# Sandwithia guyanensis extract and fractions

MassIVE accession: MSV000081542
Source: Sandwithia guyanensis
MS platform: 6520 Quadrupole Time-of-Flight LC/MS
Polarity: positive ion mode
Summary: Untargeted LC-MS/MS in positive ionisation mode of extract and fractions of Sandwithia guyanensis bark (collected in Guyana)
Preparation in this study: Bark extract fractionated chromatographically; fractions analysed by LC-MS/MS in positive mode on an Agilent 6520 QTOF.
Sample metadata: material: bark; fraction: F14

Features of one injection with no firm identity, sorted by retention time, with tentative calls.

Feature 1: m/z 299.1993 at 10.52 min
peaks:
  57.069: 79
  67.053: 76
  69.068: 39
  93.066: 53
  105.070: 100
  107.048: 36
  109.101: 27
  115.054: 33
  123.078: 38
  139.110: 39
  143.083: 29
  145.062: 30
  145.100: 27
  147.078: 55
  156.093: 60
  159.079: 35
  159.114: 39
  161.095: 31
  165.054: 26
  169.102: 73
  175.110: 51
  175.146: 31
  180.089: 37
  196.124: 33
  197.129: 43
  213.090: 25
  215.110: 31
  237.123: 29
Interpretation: Fragment formulas: 169.102 C13H13+, 115.054 C9H7+, 109.101 C8H13+, 105.070 C8H9+, 67.053 C5H7+. Ion formula C20H27O2+; adduct and structure open.

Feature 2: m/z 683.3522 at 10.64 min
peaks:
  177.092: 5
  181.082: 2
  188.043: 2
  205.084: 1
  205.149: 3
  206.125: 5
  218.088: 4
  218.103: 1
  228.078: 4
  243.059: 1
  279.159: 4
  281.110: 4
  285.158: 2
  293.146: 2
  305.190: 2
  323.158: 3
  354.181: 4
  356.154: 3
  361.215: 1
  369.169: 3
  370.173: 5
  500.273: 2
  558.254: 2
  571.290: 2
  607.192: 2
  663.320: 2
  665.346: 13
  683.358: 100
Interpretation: Precursor loses H2O to 665.346. Ion formula probably C40H52NaO8+. A better scan would help confirm this. Confidence 0.78.

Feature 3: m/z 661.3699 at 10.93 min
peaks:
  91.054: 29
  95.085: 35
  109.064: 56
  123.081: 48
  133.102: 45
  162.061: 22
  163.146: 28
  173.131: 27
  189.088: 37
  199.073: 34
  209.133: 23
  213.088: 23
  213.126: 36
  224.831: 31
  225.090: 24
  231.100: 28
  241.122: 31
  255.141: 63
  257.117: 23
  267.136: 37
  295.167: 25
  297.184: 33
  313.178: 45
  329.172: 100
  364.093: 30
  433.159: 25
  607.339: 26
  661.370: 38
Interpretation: Precursor loses 3 H2O to 607.339. Ion formula probably C40H53O8+. A better scan would help confirm this.

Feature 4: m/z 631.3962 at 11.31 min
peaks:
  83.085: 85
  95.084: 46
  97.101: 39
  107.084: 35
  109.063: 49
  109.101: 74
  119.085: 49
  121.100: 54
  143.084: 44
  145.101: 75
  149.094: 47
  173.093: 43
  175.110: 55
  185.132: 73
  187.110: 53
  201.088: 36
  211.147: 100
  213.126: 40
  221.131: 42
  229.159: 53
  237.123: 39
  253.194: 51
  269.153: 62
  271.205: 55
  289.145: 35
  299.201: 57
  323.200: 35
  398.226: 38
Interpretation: By mass alone: 145.101 C11H13+, 119.085 C9H11+, 109.101 C8H13+, 97.101 C7H13+, 83.085 C6H11+. Formula: undetermined. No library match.

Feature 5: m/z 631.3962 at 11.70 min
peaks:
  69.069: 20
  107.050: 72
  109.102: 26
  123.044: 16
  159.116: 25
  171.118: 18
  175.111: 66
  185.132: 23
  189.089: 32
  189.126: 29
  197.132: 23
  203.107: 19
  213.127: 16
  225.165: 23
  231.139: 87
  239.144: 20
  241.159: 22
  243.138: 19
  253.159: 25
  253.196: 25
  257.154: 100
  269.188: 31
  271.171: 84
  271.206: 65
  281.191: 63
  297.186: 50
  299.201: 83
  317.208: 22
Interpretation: Ion formula probably C40H55O6+. A better scan would help confirm this. Confidence 0.75.

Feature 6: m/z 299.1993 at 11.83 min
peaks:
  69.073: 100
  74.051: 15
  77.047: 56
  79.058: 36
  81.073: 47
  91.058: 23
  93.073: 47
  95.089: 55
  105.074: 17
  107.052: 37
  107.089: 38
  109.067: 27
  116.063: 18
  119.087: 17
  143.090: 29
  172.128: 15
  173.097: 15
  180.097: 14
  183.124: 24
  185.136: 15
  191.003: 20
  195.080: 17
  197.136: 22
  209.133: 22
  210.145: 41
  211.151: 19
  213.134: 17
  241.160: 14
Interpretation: Peaks explained: 209.133 C16H17+, 173.097 C12H13O+. Ion formula probably C20H27O2+. Much of the strong signal is not assigned to this ion.

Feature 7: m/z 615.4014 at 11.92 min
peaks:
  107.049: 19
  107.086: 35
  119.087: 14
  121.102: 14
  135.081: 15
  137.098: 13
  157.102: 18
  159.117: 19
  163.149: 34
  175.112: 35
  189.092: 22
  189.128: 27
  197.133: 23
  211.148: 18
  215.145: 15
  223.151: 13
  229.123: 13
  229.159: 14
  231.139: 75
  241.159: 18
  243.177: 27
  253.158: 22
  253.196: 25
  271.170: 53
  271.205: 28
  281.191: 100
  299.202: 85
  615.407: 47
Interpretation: Ion formula probably C40H55O5+. Confidence 0.64.

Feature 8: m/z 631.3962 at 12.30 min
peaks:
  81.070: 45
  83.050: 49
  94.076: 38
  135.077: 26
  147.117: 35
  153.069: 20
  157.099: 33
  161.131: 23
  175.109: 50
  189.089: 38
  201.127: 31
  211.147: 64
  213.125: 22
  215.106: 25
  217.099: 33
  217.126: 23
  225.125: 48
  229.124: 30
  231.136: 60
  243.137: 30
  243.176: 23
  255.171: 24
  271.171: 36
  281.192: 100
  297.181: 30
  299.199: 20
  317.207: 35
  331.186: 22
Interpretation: By mass alone: 147.117 C11H15+, 83.050 C5H7O+, 81.070 C6H9+. Formula: undetermined. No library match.

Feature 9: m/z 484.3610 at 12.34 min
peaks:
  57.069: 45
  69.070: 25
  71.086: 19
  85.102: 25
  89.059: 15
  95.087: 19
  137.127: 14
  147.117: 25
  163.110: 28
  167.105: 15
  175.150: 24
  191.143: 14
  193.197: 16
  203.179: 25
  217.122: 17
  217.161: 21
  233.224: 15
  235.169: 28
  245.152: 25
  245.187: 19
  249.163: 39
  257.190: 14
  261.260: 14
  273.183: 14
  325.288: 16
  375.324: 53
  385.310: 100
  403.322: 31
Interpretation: Peaks explained: 403.322 C26H43O3+, 385.310 C26H41O2+, 249.163 C19H21+, 235.169 C15H23O2+, 85.102 C6H13+, 57.069 C4H9+. Ion formula probably C27H50NO6+. Confidence 0.80.

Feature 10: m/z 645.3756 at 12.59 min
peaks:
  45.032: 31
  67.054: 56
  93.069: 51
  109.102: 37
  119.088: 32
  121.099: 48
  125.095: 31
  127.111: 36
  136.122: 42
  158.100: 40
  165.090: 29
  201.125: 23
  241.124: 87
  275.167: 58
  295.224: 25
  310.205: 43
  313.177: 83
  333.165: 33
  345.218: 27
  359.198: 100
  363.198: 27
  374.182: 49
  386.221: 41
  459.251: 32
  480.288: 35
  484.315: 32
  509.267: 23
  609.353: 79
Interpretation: By mass alone: 109.102 C8H13+, 67.054 C5H7+. Formula: undetermined. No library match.

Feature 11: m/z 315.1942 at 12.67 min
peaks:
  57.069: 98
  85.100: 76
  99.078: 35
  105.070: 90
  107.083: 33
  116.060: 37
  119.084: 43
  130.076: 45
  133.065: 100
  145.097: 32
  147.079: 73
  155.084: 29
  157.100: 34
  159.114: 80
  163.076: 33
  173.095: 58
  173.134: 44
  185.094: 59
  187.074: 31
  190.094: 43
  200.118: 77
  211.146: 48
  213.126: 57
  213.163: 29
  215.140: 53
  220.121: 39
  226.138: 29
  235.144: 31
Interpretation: Peaks explained: 133.065 C9H9O+, 105.070 C8H9+, 57.069 C4H9+. Ion formula C20H27O3+; adduct and structure open.

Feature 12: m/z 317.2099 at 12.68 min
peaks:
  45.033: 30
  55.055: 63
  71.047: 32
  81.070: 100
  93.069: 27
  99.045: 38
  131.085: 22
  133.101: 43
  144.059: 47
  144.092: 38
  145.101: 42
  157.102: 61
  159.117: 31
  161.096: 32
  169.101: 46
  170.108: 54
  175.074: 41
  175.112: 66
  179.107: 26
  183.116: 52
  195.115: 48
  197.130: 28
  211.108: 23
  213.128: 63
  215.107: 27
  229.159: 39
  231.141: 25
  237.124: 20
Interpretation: Assigned ions: 175.112 C12H15O+, 81.070 C6H9+. Ion C20H29O3+, likely [M+H]+ of C20H28O3; structure open. Confidence 0.83.

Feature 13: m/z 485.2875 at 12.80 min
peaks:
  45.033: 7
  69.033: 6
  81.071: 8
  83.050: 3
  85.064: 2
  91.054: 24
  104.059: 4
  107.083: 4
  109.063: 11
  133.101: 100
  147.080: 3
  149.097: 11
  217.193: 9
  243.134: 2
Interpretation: Likely CCCc1ccc(C2OC(C(O)CO)C3OC(c4ccc(CCC)cc4)OC(CCC)C3O2)cc1 (C29H40O6, [M+H]+). Class: Benzene and substituted derivatives. Confidence 0.77.
Chance of each structure for C29H40O6 [M+H]+: 77% CCCc1ccc(C2OC(C(O)CO)C3OC(c4ccc(CCC)cc4)OC(CCC)C3O2)cc1 | 23% something else

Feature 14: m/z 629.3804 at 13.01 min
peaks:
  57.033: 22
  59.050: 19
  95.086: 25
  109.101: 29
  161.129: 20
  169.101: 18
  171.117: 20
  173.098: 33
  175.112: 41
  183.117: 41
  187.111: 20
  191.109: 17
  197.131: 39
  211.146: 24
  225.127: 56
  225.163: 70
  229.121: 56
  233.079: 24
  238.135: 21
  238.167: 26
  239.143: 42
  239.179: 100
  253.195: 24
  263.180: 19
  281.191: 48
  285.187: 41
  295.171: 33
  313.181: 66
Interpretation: By mass alone: 171.117 C13H15+, 169.101 C13H13+, 109.101 C8H13+, 95.086 C7H11+, 59.050 C3H7O+, 57.033 C3H5O+. Formula: undetermined. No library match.

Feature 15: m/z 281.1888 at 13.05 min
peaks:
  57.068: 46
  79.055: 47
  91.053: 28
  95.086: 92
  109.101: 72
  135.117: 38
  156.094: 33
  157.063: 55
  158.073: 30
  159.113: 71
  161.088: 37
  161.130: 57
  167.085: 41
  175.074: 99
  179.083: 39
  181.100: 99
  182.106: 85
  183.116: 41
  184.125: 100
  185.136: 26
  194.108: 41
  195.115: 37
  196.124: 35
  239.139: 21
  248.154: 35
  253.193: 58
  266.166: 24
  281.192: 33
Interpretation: Ion formula probably C20H25O+.

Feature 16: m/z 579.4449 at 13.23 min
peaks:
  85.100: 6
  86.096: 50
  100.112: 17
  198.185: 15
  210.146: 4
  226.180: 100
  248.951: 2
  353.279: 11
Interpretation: By mass alone: 100.112 C6H14N+, 86.096 C5H12N+. Often a marker: 86.096 (leucine or isoleucine immonium); isomers are possible. Formula: undetermined. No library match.

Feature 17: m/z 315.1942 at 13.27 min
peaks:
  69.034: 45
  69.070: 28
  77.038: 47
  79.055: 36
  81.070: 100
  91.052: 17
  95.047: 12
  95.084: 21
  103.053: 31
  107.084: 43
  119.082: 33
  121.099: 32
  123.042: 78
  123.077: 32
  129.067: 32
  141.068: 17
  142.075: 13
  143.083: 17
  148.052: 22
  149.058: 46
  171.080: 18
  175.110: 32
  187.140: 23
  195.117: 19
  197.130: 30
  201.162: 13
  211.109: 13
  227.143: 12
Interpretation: Ion formula C20H27O3+; adduct and structure open.

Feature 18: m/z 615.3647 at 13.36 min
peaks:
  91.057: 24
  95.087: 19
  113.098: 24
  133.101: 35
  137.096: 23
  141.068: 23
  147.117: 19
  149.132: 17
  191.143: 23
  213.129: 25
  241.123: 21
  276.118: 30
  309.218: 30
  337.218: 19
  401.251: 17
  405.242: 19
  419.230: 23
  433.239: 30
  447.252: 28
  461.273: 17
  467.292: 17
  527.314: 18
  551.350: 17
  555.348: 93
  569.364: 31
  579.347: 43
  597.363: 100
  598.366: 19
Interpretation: Precursor loses 2 H2O to 579.347, CH2O2 to 569.364, C2H4O2 to 555.348, CH2O2 + H2O to 551.350. Ion formula probably C39H51O6+. A better scan would help confirm this. Confidence 0.76.

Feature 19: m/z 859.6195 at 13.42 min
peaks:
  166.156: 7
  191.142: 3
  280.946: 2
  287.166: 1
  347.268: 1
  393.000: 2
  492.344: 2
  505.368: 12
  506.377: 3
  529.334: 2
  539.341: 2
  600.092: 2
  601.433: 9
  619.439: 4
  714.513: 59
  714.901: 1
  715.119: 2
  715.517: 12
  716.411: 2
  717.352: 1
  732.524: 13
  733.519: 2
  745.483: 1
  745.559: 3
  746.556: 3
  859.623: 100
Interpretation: Ion C45H84N6NaO8+, likely [M+Na]+ of C45H84N6O8; structure open. Confidence 0.76.
